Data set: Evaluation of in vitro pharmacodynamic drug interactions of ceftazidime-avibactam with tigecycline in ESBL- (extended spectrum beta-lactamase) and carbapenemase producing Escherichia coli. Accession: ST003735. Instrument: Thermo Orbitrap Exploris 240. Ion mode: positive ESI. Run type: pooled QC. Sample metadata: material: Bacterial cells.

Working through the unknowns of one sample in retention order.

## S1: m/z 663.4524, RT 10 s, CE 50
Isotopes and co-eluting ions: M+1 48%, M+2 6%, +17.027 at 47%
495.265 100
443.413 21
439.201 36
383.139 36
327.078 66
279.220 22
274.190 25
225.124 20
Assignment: Likely Tris(2,4-di-tert-butylphenyl)phosphate, CC(C)(C)c1ccc(OP(=O)(Oc2ccc(C(C)(C)C)cc2C(C)(C)C)Oc2ccc(C(C)(C)C)cc2C(C)(C)C)c(C(C)(C)C)c1 or a close isomer (C42H63O4P, [M+H]+).
Ranked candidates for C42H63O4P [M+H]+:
- Tris(2,4-di-tert-butylphenyl)phosphate, CC(C)(C)c1ccc(OP(=O)(Oc2ccc(C(C)(C)C)cc2C(C)(C)C)Oc2ccc(C(C)(C)C)cc2C(C)(C)C)c(C(C)(C)C)c1 40%
- tris(3,5-ditert-butylphenyl) phosphate, CC(C)(C)c1cc(OP(=O)(Oc2cc(C(C)(C)C)cc(C(C)(C)C)c2)Oc2cc(C(C)(C)C)cc(C(C)(C)C)c2)cc(C(C)(C)C)c1 3%
- other 57%
Peak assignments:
- 327.078: C18H16O4P+
- 383.139: C22H24O4P+
- 495.265: C30H40O4P+

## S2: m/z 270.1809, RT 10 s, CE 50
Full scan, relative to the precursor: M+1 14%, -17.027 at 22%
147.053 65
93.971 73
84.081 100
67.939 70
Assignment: Composition C13H24N3O3+; not identified further. A better scan would help confirm this. Some main peaks are unassigned, so the spectrum may be mixed.

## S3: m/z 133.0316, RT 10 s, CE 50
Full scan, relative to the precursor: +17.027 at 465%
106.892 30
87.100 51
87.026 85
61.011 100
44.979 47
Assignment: Tentative composition C5H9O2S+.
Peak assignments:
- 44.979: CHS+
- 61.011: C2H5S+
- 87.026: C4H7S+

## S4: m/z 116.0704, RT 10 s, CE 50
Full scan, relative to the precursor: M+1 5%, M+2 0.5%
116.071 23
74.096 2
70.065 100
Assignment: Tentatively Proline, O=C(O)C1CCCN1 or a related isomer (C5H9NO2, [M+H]+).
Ranked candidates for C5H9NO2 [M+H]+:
- Proline, O=C(O)C1CCCN1 45%
- other 55%
Peak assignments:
- 70.065: C4H8N+
- 116.071: C5H10NO2+ (precursor)

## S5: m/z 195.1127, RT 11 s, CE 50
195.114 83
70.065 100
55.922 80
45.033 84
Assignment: Ion C10H15N2O2+, likely [M+H]+ of C10H14N2O2; structure open. The spectrum may be mixed.
Ranked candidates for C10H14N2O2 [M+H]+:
- O=C1C2CCCN2C(=O)C2CCCN12 16%
- other 84%
Peak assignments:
- 45.033: C2H5O+
- 70.065: C4H8N+
- 195.114: C10H15N2O2+ (precursor)

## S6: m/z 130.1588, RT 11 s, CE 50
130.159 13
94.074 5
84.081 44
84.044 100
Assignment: Tentative composition C8H20N+. Some main peaks are unassigned, so the spectrum may be mixed. The spectrum may be mixed.

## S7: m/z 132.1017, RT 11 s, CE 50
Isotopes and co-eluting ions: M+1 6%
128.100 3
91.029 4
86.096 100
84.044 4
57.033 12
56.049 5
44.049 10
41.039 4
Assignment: Likely Leucine, CC(C)CC(N)C(=O)O or a close isomer (C6H13NO2, [M+H]+). Class: Carboxylic acids and derivatives.
Ranked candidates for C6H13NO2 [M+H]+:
- Leucine, CC(C)CC(N)C(=O)O 83%
- other 17%
Peak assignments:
- 44.049: C2H6N+
- 56.049: C3H6N+
- 57.033: C3H5O+
- 86.096: C5H12N+

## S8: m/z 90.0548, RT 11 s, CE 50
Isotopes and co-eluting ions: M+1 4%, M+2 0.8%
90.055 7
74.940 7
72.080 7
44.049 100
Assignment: Ion C3H8NO2+, likely [M+H]+ of C3H7NO2; structure open.
Ranked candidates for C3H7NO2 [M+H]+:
- Alanine, CC(N)C(=O)O 34%
- Sarcosine, CNCC(=O)O 3%
- other 63%
Peak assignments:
- 44.049: C2H6N+
- 90.055: C3H8NO2+ (precursor)

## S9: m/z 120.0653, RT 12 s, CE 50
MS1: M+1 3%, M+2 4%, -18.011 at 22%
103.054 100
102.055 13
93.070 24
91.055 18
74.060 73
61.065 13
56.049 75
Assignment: Composition C4H10NO3+; not identified further.
Peak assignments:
- 56.049: C3H6N+
- 61.065: C3H9O+
- 74.060: C3H8NO+
- 102.055: C4H8NO2+

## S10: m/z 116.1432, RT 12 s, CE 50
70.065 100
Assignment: Tentative composition C7H18N+. May be an in-source fragment. Some main peaks are unassigned, so the spectrum may be mixed. The spectrum may be mixed.

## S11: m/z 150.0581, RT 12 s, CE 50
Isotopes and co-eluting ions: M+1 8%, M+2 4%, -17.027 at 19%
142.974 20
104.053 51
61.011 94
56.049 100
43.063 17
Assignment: Ion C5H12NO2S+, likely [M+H]+ of C5H11NO2S; structure open.
Ranked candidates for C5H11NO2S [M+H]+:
- Methionine, CSCCC(N)C(=O)O 48%
- other 52%
Peak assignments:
- 56.049: C3H6N+
- 61.011: C2H5S+
- 104.053: C4H10NS+

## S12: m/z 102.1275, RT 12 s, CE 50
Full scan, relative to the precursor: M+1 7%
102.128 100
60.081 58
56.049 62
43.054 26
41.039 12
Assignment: Composition C6H16N+; not identified further.
Peak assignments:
- 41.039: C3H5+
- 43.054: C3H7+
- 60.081: C3H10N+
- 102.128: C6H16N+ (precursor)

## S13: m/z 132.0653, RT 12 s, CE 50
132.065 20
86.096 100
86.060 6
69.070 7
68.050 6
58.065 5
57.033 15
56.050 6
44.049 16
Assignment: Composition C5H10NO3+; not identified further. Some main peaks are unassigned, so the spectrum may be mixed. The spectrum may be mixed.

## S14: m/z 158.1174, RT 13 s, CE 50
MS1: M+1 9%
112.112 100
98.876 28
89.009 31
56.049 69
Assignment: Ion C8H16NO2+, likely [M+H]+ of C8H15NO2; structure open. Class: Carboxylic acids and derivatives.
Peak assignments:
- 56.049: C3H6N+
- 112.112: C7H14N+

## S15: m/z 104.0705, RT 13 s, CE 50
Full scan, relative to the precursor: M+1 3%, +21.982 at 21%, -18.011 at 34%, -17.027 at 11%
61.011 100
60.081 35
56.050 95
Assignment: Ion C4H10NO2+, likely [M+H]+ of C4H9NO2; structure open.
Ranked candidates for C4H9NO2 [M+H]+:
- (3-aminooxetan-3-yl)methanol, NC1(CO)COC1 11%
- other 89%
Peak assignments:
- 56.050: C3H6N+
- 60.081: C3H10N+

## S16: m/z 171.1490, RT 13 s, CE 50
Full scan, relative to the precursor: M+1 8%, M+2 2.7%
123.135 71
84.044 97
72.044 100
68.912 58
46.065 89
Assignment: Ion C9H19N2O+, likely [M+H]+ of C9H18N2O; structure open.
Peak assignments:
- 46.065: C2H8N+
- 72.044: C3H6NO+
- 84.044: C4H6NO+

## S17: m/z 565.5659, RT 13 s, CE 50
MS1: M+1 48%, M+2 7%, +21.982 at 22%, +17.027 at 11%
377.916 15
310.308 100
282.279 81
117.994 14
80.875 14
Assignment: Ion C36H73N2O2+, likely [M+H]+ of C36H72N2O2; structure open.

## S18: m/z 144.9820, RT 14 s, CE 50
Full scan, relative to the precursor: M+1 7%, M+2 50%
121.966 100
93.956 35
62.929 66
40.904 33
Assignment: Likely inorganic or metal-containing ion.

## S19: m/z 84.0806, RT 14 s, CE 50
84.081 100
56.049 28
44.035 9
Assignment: Composition C5H10N+; not identified further. A better scan would help confirm this.
Ranked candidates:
- Prolinol, OCC1CCCN1 as [M+H-H2O]+ 24%
- piperidin-3-ol, OC1CCCNC1 as [M+H-H2O]+ 9%
- Tetrahydropyridine, C1=CNCCC1 as [M+H]+ 4%
- other 63%
Peak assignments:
- 56.049: C3H6N+
- 84.081: C5H10N+ (precursor)
